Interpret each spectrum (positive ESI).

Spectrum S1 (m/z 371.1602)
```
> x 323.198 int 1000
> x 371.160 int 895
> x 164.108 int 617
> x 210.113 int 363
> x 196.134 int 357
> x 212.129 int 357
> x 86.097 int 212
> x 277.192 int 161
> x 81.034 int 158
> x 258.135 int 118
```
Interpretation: Low-mass fragments fit 164.108 C10H14NO+, 86.097 C5H12N+. No confident formula. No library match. tR 8.6 min.

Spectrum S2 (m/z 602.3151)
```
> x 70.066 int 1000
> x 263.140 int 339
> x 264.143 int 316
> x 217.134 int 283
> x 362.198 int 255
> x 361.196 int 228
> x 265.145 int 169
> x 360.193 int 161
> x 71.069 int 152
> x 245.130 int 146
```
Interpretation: Low-mass fragments fit 70.066 C4H8N+. No confident formula. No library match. tR 8.6 min.

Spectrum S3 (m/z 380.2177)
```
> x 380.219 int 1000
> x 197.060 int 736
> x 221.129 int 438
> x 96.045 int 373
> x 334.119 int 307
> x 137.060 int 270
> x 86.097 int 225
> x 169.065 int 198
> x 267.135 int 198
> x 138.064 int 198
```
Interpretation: Best ion formula, uncertain: C19H30N3O5+. Another ion of the same compound would help confirm this. Confidence 0.55. tR 8.5 min.
Assigned peaks: 86.097 = C5H12N+ | 96.045 = C5H6NO+ | 137.060 = C8H9O2+ | 169.065 = C12H9O+ | 197.060 = C13H9O2+ | 221.129 = C12H17N2O2+ | 267.135 = C13H19N2O4+ | 380.219 = precursor

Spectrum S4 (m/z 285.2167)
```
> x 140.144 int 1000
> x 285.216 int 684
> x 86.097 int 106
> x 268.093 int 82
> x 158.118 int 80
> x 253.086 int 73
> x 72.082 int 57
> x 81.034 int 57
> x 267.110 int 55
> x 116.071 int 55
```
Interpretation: Formula candidates: C15H29N2O3+, score 0.82. The first would be C15H28N2O3 as [M+H]+. Under C15H29N2O3+: fragments: 158.118 C8H16NO2+, 140.144 C9H18N+, 116.071 C5H10NO2+, 86.097 C5H12N+, 81.034 C5H5O+, 72.082 C4H10N+. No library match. tR 8.6 min.

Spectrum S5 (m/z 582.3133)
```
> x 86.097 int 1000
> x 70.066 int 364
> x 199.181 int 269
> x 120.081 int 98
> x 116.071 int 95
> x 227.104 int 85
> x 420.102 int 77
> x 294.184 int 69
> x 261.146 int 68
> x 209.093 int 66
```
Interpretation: C27H44N5O9+; most likely C27H43N5O9 as [M+H]+. No structure assigned. Confidence 0.85. tR 8.5 min.
Assigned peaks: 70.066 = C4H8N+ | 86.097 = C5H12N+ | 116.071 = C5H10NO2+ | 120.081 = C8H10N+ | 199.181 = C11H23N2O+ | 209.093 = C10H13N2O3+ | 227.104 = C10H15N2O4+ | 261.146 = C11H21N2O5+

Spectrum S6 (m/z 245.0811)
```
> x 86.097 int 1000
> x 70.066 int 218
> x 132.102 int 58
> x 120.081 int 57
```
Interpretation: Low-mass fragments fit 86.097 C5H12N+, 70.066 C4H8N+. No confident formula. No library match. tR 8.6 min.

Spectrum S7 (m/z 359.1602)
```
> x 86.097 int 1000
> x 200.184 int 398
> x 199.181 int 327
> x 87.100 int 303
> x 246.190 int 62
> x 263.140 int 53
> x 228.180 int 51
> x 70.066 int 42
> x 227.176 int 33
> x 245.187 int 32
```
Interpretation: Best ion formula, uncertain: C19H23N2O5+. Another ion of the same compound would help confirm this. Much of the strong signal is not assigned to this ion. tR 8.5 min.

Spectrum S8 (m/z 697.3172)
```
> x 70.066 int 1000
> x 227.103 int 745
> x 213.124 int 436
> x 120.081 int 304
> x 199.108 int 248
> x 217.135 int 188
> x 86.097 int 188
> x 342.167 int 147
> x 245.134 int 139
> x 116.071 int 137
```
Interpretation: Low-mass fragments fit 120.081 C8H10N+, 116.071 C5H10NO2+, 86.097 C5H12N+, 70.066 C4H8N+. No confident formula. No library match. tR 8.5 min.

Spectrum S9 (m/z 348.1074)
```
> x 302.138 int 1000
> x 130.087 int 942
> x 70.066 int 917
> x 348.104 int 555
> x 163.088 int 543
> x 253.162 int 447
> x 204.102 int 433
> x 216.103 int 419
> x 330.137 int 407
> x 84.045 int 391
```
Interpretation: Low-mass fragments fit 130.087 C6H12NO2+, 84.045 C4H6NO+, 70.066 C4H8N+. No confident formula. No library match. tR 8.6 min.

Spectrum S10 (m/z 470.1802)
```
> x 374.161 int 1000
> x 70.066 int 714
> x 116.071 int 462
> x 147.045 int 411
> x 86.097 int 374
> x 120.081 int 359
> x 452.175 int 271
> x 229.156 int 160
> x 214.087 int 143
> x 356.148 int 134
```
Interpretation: Low-mass fragments fit 120.081 C8H10N+, 116.071 C5H10NO2+, 86.097 C5H12N+, 70.066 C4H8N+. No confident formula. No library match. tR 8.5 min.

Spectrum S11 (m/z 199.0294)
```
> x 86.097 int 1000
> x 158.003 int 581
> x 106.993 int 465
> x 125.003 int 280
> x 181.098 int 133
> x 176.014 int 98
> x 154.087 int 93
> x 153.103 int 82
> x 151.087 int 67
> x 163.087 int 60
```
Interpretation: No confident formula. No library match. tR 8.5 min.

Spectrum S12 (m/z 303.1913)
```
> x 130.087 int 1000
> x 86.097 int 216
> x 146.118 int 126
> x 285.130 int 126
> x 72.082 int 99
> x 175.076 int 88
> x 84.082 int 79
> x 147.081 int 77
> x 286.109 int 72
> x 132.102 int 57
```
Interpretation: Low-mass fragments fit 146.118 C7H16NO2+, 132.102 C6H14NO2+, 130.087 C6H12NO2+, 86.097 C5H12N+, 84.082 C5H10N+, 72.082 C4H10N+. Formula candidates: C14H27N2O5+, score 0.46. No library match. tR 8.5 min.

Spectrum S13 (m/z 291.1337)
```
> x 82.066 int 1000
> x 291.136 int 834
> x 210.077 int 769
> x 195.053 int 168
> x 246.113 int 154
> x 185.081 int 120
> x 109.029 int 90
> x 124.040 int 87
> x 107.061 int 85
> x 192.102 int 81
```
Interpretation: Best ion formula, uncertain: C15H19N2O4+. A better scan would help confirm this. Confidence 0.89. tR 8.5 min.
Assigned peaks: 82.066 = C5H8N+ | 107.061 = C6H7N2+ | 109.029 = C6H5O2+ | 124.040 = C6H6NO2+ | 185.081 = C9H13O4+ | 192.102 = C11H14NO2+ loss of C4H5NO2 | 195.053 = C9H9NO4+• | 210.077 = C10H12NO4+ loss of C5H7N | 246.113 = C14H16NO3+ loss of CH3NO | 291.136 = precursor

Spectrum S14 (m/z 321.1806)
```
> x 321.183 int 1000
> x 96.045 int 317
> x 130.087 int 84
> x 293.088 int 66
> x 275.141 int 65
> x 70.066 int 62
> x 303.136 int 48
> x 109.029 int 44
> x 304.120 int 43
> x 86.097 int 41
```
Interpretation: Mass differences fit C2H6O to 275.141. Formula candidates: C17H25N2O4+, score 0.85. The first would be C17H24N2O4 as [M+H]+. Under C17H25N2O4+: peaks explained: 275.141 C15H19N2O3+, 130.087 C6H12NO2+, 109.029 C6H5O2+, 96.045 C5H6NO+, 86.097 C5H12N+, 70.066 C4H8N+. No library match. tR 8.5 min.

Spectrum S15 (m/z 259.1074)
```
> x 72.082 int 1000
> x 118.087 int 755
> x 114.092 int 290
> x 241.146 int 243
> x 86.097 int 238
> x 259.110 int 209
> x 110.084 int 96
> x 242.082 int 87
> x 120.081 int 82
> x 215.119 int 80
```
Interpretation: Best ion formula, uncertain: C14H15N2O3+. tR 8.6 min.

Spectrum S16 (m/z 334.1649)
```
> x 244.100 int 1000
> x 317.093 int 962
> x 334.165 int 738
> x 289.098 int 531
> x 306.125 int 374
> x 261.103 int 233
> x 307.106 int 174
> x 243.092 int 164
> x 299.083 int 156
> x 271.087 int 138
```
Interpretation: Reads as metal adduct ion. Confidence 0.53. tR 8.6 min.

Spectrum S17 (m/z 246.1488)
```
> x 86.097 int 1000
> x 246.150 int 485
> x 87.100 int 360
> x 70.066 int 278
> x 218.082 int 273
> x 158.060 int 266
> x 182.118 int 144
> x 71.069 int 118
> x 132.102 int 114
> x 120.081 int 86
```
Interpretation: Best ion formula, uncertain: C15H20NO2+. Confidence 0.72. tR 8.5 min.
Assigned peaks: 70.066 = C4H8N+ | 86.097 = C5H12N+ | 120.081 = C8H10N+ | 132.102 = C6H14NO2+ | 158.060 = C10H8NO+ loss of C5H12O | 182.118 = C10H16NO2+ loss of C5H4 | 246.150 = precursor

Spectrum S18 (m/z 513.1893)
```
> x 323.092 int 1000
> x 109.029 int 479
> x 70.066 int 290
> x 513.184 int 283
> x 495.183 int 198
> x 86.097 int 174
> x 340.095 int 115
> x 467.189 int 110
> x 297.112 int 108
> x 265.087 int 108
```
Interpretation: Low-mass fragments fit 109.029 C6H5O2+, 86.097 C5H12N+, 70.066 C4H8N+. Formula candidates: C23H33N2O9S+, score 0.30; C30H26N4NaO3+, score 0.10. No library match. tR 8.6 min.

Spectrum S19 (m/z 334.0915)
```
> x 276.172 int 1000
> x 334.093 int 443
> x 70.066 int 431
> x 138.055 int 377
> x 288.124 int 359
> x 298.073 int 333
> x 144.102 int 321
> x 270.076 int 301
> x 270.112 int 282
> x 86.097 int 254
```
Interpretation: Best ion formula, uncertain: C16H16NO7+. tR 8.5 min.

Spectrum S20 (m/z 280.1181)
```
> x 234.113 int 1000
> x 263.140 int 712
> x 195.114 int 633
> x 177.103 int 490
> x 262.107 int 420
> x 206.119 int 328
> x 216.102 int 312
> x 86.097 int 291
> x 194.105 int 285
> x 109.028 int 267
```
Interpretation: Best ion formula, uncertain: C14H18NO5+. tR 8.5 min.

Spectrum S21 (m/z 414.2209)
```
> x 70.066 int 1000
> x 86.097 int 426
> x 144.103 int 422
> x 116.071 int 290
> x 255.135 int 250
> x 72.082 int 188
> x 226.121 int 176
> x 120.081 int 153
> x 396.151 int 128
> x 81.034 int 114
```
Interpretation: Low-mass fragments fit 144.103 C7H14NO2+, 120.081 C8H10N+, 116.071 C5H10NO2+, 86.097 C5H12N+, 81.034 C5H5O+, 72.082 C4H10N+, 70.066 C4H8N+. No confident formula. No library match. tR 8.5 min.

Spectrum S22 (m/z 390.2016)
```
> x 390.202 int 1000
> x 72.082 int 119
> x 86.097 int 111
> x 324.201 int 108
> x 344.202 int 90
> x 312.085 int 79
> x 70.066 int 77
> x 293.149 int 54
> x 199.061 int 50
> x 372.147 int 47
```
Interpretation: Low-mass fragments fit 86.097 C5H12N+, 72.082 C4H10N+. No confident formula. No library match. tR 8.5 min.

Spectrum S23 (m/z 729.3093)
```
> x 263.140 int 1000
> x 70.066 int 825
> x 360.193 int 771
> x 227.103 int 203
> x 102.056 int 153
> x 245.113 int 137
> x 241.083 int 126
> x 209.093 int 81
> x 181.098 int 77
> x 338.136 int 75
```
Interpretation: Low-mass fragments fit 102.056 C4H8NO2+, 70.066 C4H8N+. No confident formula. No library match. tR 8.5 min.

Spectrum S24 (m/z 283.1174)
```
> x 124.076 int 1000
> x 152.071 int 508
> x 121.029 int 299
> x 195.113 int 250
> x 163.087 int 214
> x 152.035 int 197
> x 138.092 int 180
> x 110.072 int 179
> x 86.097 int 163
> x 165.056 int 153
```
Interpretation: Low-mass fragments fit 152.071 C8H10NO2+, 138.092 C8H12NO+, 124.076 C7H10NO+, 110.072 C5H8N3+, 86.097 C5H12N+. No confident formula. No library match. tR 8.6 min.

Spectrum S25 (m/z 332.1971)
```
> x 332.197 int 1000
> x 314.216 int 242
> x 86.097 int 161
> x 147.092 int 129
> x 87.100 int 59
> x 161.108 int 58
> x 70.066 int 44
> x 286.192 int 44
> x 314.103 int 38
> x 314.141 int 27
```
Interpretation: Best ion formula, uncertain: C18H26N3O3+. Another ion of the same compound would help confirm this. Confidence 0.80. tR 8.5 min.
Assigned peaks: 70.066 = C4H8N+ | 86.097 = C5H12N+ | 147.092 = C9H11N2+ | 161.108 = C10H13N2+ | 286.192 = C17H24N3O+ loss of CH2O2 | 332.197 = precursor

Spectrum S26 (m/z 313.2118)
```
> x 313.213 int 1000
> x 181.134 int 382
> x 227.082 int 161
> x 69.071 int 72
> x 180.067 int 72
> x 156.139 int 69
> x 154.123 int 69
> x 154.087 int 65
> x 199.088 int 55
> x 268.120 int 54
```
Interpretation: Best ion formula, uncertain: C16H29N2O4+. Confidence 0.56. tR 8.5 min.
Assigned peaks: 69.071 = C5H9+ | 154.087 = C8H12NO2+ | 154.123 = C9H16NO+ | 156.139 = C9H18NO+ | 181.134 = C10H17N2O+ | 313.213 = precursor

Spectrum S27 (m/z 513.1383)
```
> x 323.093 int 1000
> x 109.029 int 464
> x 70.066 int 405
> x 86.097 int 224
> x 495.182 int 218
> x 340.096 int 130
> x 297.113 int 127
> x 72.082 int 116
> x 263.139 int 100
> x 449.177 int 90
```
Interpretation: Low-mass fragments fit 109.029 C6H5O2+, 86.097 C5H12N+, 70.066 C4H8N+. No confident formula. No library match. tR 8.6 min.

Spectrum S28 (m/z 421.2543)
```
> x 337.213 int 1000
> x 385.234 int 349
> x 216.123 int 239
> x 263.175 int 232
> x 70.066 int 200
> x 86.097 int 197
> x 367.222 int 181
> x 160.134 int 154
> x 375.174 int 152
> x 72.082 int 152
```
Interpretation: C19H37N2O8+; most likely C19H36N2O8 as [M+H]+. No structure assigned. Confidence 0.75. tR 8.5 min.
Assigned peaks: 70.066 = C4H8N+ | 72.082 = C4H10N+ | 86.097 = C5H12N+ | 160.134 = C8H18NO2+ | 216.123 = C10H18NO4+ | 337.213 = C18H29N2O4+ loss of CH8O4 | 385.234 = C19H33N2O6+ loss of 2 H2O

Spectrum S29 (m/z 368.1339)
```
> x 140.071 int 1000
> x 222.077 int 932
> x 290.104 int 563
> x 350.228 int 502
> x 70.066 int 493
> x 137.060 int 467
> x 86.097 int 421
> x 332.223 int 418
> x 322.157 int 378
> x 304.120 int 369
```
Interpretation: C17H22NO8+; most likely C17H21NO8 as [M+H]+. No structure assigned. Confidence 0.71. tR 8.5 min.
Assigned peaks: 70.066 = C4H8N+ | 86.097 = C5H12N+ | 137.060 = C8H9O2+ | 140.071 = C7H10NO2+ | 222.077 = C11H12NO4+ | 290.104 = C15H16NO5+ loss of C2H6O3

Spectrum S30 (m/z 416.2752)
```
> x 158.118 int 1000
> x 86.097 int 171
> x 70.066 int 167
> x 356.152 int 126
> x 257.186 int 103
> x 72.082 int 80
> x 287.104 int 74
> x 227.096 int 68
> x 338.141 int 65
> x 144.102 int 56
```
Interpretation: C20H38N3O6+; most likely C20H37N3O6 as [M+H]+. No structure assigned. A better scan would help confirm this. Confidence 0.73. tR 8.6 min.
Assigned peaks: 70.066 = C4H8N+ | 72.082 = C4H10N+ | 86.097 = C5H12N+ | 144.102 = C7H14NO2+ | 158.118 = C8H16NO2+ | 257.186 = C13H25N2O3+

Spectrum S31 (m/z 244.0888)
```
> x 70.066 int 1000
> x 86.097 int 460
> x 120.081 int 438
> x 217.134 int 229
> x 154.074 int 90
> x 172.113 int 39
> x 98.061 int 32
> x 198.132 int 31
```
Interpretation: Formula candidates: C15H15ClN+, score 0.65. The first would be C15H14ClN as [M+H]+. Under C15H15ClN+: main product ions: 120.081 C8H10N+, 70.066 C4H8N+. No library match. tR 8.5 min.

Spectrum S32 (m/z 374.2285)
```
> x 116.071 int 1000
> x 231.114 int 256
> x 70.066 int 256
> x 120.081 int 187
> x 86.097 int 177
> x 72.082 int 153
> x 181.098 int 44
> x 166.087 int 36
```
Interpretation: Low-mass fragments fit 120.081 C8H10N+, 116.071 C5H10NO2+, 86.097 C5H12N+, 72.082 C4H10N+, 70.066 C4H8N+. Formula candidates: C17H32N3O6+, score 0.34. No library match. tR 8.5 min.

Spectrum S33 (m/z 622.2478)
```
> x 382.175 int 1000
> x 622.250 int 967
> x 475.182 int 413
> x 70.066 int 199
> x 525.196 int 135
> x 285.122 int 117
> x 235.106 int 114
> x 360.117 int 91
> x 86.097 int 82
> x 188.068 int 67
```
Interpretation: Low-mass fragments fit 86.097 C5H12N+, 70.066 C4H8N+. No confident formula. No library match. tR 8.5 min.

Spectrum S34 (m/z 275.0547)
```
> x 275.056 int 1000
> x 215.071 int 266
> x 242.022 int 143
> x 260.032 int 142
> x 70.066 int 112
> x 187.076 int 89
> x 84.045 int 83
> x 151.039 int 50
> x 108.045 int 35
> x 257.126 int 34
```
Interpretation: Probably not a sample metabolite as such: calcium adduct ion, CaC8H15N2O6+. Confidence 0.61. tR 8.6 min.

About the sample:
Source given for the study: cereal vinegar sediment (food)
Instrument: Q Exactive HF-X
Material: cereal vinegar sediment
Method: positive mode, HSS T3, Q Exactive HF-X
Extract: 80% methanol
Dataset: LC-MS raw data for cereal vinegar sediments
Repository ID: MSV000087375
